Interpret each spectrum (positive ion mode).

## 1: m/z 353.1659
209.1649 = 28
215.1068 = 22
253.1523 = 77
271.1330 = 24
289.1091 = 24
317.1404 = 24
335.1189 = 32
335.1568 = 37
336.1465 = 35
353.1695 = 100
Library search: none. No formula scored well. Observed at 3.1 min.

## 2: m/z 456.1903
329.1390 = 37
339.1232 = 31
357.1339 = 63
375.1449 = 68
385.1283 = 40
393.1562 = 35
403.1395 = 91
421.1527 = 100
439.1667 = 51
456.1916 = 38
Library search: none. No formula scored well. Precursor loses H2O + NH3 to 421.1527. Observed at 3.1 min.

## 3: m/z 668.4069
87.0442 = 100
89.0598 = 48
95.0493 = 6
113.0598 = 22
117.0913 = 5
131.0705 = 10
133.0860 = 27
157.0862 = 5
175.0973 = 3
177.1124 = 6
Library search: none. No formula scored well. Fragments with one fitting formula: 133.0860 C6H13O3+, 131.0705 C6H11O3+, 113.0598 C6H9O2+, 95.0493 C6H7O+, 89.0598 C4H9O2+, 87.0442 C4H7O2+. Commonly read as 133.0860 (polyethylene glycol unit), 89.0598 (polyethylene glycol unit), though other structures fit. Observed at 3.3 min.

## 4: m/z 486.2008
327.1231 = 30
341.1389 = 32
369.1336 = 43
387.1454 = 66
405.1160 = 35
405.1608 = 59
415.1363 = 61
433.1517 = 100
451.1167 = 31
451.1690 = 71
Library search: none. No formula scored well. Observed at 3.1 min.

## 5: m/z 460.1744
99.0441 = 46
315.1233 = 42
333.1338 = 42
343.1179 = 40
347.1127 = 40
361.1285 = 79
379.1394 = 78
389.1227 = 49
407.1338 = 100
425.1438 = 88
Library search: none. No formula scored well. Fragments with one fitting formula: 99.0441 C5H7O2+. Observed at 3.2 min.

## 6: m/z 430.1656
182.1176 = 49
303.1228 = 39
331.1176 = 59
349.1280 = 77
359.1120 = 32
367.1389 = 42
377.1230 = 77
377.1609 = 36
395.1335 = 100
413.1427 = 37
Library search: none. No formula scored well. Observed at 3.2 min.

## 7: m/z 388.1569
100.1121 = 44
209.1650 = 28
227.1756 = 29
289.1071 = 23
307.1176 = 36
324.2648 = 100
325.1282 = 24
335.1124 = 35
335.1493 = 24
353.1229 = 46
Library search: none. No formula scored well. Fragments with one fitting formula: 100.1121 C6H14N+. Observed at 3.2 min.

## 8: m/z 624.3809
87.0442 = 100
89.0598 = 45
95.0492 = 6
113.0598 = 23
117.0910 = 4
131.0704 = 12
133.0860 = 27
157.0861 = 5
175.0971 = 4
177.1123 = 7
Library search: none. No formula scored well. Fragments with one fitting formula: 133.0860 C6H13O3+, 131.0704 C6H11O3+, 113.0598 C6H9O2+, 95.0492 C6H7O+, 89.0598 C4H9O2+, 87.0442 C4H7O2+. Commonly read as 133.0860 (polyethylene glycol unit), 89.0598 (polyethylene glycol unit), though other structures fit. Observed at 3.2 min.

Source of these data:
Source given for the study: environmental samples
Instrument: Q Exactive
Study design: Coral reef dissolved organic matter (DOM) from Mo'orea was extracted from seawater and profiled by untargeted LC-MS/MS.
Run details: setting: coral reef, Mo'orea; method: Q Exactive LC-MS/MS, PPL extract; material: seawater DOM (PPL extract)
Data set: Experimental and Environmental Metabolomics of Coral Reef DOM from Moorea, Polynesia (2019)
